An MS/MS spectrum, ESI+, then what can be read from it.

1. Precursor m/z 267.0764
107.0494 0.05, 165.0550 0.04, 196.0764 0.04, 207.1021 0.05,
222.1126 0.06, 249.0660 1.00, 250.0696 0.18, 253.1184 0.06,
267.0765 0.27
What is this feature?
Best ion formula, uncertain: C15H11N2O3+. Retention time: 202 s.
Peaks: 107.0494 = C7H7O+; 196.0764 = C13H10NO+ (C2HNO2 lost); 249.0660 = C15H9N2O2+ (H2O lost); 267.0765 = precursor

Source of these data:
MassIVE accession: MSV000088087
